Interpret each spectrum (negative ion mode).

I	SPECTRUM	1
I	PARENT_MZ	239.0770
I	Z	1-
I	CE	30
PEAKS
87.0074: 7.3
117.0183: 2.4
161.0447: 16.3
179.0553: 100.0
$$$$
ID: Likely myo-Inositol, OC1C(O)C(O)C(O)C(O)C1O or a close isomer (C6H12O6, [M+CH3COO]-). Likely class: Organooxygen compounds. (p = 0.72). It comes off at 0.4 min.
Possible structures for C6H12O6 [M+CH3COO]- (probability): myo-Inositol, OC1C(O)C(O)C(O)C(O)C1O 0.72 | cyclohexane-1,1,2,3,4,5-hexol, OC1CC(O)(O)C(O)C(O)C1O 0.05 | cyclohexane-1,1,2,3,4,6-hexol, OC1CC(O)C(O)(O)C(O)C1O 0.03 | none of these 0.20
Assigned peaks: 161.0447 C6H9O5- | 179.0553 C6H11O6-

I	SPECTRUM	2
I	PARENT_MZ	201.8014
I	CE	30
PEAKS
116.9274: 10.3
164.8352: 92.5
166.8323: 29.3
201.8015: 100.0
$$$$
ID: Reads as inorganic or metal-containing ion. (p = 0.80). It comes off at 0.4 min.

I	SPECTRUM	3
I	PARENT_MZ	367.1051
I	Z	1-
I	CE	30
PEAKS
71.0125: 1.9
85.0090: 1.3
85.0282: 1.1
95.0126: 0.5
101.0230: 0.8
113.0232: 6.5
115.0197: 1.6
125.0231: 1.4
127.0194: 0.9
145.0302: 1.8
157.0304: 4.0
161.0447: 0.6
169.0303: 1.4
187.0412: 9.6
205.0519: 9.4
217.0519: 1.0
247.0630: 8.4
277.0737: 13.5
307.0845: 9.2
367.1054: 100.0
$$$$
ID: Mass differences fit C2H4O2 to 307.0845, C6H10O5 to 205.0519, C6H12O6 to 187.0412. It comes off at 0.4 min.

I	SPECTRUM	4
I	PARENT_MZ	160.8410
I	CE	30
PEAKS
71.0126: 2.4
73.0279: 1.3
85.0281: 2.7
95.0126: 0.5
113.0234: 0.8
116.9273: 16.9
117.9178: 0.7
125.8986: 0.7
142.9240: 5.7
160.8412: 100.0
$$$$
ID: Reads as inorganic or metal-containing ion. A better scan would help confirm this. (p = 0.78). It comes off at 0.4 min.

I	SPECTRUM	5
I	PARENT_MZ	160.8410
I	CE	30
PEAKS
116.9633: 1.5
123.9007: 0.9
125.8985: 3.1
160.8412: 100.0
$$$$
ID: Reads as inorganic or metal-containing ion. (p = 0.80). It comes off at 0.0 min.

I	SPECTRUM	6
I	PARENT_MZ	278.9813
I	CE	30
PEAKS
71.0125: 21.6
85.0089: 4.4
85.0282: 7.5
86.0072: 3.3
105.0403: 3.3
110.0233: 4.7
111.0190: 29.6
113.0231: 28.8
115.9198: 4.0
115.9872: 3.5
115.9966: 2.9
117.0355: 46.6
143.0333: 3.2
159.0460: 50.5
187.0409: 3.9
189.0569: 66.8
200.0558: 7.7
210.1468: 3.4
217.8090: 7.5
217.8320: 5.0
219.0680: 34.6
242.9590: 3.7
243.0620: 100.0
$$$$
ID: Reads as inorganic or metal-containing ion. A better scan would help confirm this. (p = 0.78) The spectrum may be mixed. It comes off at 0.4 min.

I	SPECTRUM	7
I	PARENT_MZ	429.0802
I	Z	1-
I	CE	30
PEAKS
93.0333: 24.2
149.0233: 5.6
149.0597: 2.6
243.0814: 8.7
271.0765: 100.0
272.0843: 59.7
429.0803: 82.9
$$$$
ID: [M-H]- of C25H18O5S; a weak lead is O=C1C=CC(=C(c2ccc(O)cc2)c2ccccc2S(=O)(=O)Oc2ccccc2)C=C1 or something close to it. (p = 0.51). It comes off at 0.5 min.
Possible structures for C25H18O5S [M-H]- (probability): O=C1C=CC(=C(c2ccc(O)cc2)c2ccccc2S(=O)(=O)Oc2ccccc2)C=C1 0.42 | O=S1(=O)OC(c2ccc(O)cc2)(c2ccc(O)cc2)c2cccc(-c3ccccc3)c21 (in silico) 0.03 | O=S(=O)(O)c1ccc2c(c1)C(c1ccc(O)cc1)(c1ccc(O)cc1)c1ccccc1-2 (in silico) 0.03 | none of these 0.52
Assigned peaks: 243.0814 C18H11O- | 271.0765 C19H11O2- | 272.0843 C19H12O2-• | 429.0803 C25H17O5S- precursor

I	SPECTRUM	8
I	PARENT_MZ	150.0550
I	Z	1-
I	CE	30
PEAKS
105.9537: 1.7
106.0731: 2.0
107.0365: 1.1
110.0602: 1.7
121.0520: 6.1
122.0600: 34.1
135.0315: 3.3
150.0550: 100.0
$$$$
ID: Mass differences fit CO to 122.0600. It comes off at 0.5 min.

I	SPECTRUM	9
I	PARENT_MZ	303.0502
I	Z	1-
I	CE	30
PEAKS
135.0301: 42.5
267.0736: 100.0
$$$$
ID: [M+Cl]- of C10H12N4O5; a weak lead is Inosine, O=c1nc[nH]c2c1ncn2C1OC(CO)C(O)C1O or something close to it. (p = 0.57). It comes off at 0.4 min.
Possible structures for C10H12N4O5 [M+Cl]- (probability): Inosine, O=c1nc[nH]c2c1ncn2C1OC(CO)C(O)C1O 0.48 | Allopurinol riboside, OCC1OC(n2ncc3c(O)ncnc32)C(O)C1O 0.07 | O=c1ncn(C2OC(CO)C(O)C2O)c2nc[nH]c12 0.05 | O=c1[nH]cnc2ncn(C3OC(CO)C(O)C3O)c12 0.03 | none of these 0.37
Assigned peaks: 135.0301 C4H7O5- | 267.0736 C10H11N4O5-

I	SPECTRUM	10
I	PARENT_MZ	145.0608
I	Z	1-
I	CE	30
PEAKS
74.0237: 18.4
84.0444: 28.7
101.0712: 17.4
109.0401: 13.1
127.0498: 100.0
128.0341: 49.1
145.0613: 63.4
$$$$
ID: Mass differences fit NH3 to 128.0341, H2O to 127.0498, 2 H2O to 109.0401, CO2 to 101.0712. It comes off at 0.4 min.

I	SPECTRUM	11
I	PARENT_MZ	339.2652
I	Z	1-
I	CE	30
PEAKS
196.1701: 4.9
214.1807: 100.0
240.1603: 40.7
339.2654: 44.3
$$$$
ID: Likely CUDA (internal standard), O=C(O)CCCCCCCCCCCNC(=O)NC1CCCCC1 or a close isomer (C19H36N2O3, [M-H]-). (p = 0.75). It comes off at 0.5 min.
Possible structures for C19H36N2O3 [M-H]- (probability): CUDA (internal standard), O=C(O)CCCCCCCCCCCNC(=O)NC1CCCCC1 0.75 | none of these 0.25
Assigned peaks: 196.1701 C12H22NO- | 214.1807 C12H24NO2- | 240.1603 C13H22NO3- | 339.2654 C19H35N2O3- precursor

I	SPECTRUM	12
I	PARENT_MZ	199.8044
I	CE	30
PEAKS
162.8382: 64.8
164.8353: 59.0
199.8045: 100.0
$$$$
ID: Reads as inorganic or metal-containing ion. A better scan would help confirm this. (p = 0.70). It comes off at 0.4 min.

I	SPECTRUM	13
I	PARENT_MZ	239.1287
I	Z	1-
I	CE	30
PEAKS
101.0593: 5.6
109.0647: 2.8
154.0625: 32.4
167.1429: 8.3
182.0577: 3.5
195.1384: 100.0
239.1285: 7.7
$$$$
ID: Mass differences fit CO2 to 195.1384. It comes off at 0.5 min.

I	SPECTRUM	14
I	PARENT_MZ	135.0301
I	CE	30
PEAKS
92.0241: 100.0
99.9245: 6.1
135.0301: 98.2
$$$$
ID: Ion formula probably C4H7O5-. A better scan would help confirm this. It comes off at 0.4 min.

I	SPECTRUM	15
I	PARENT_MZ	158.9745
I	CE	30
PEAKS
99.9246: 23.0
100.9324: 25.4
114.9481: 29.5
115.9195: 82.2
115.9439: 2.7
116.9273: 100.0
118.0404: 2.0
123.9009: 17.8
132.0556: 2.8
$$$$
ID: Reads as inorganic or metal-containing ion. (p = 0.80) The spectrum may be mixed. It comes off at 0.1 min.

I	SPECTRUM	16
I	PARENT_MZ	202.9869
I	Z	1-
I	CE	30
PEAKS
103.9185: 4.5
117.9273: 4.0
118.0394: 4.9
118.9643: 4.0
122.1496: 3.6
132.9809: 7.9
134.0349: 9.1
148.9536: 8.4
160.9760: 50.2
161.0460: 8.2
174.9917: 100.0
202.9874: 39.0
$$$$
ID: Candidate ion formulas, none certain: C6H4ClN2O4- (51% of fragment height). Mass differences fit CO to 174.9917, C2H2O to 160.9760. It comes off at 0.3 min.

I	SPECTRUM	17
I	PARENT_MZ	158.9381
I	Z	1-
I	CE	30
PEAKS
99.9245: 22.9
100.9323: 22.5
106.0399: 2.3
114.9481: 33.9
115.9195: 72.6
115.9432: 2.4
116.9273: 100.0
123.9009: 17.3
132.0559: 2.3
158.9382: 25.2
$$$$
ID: Reads as inorganic or metal-containing ion. (p = 0.80). It comes off at 0.1 min.

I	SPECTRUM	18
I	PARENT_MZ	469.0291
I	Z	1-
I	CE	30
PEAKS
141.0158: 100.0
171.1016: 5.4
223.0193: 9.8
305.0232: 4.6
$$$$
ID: Reads as salt cluster ion (C12H18O12Na5-). (p = 0.52). It comes off at 0.4 min.

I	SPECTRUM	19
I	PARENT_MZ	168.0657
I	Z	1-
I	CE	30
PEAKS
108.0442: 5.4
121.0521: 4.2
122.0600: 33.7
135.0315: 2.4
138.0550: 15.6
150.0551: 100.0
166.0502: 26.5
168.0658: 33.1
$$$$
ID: Mass differences fit H2O to 150.0551, CH2O to 138.0550, CH2O2 to 122.0600. It comes off at 0.4 min.

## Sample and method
Organism or sample type: Homo sapiens
Acquired on: Thermo Q Exactive HF hybrid Orbitrap
Run details: method: reversed phase C18, negative mode; treatment: fatty acid supplementation; time: 12 days; mass range: lowmz; material: iPSC-derived cardiomyocytes; genotype: HADHA mutant
Data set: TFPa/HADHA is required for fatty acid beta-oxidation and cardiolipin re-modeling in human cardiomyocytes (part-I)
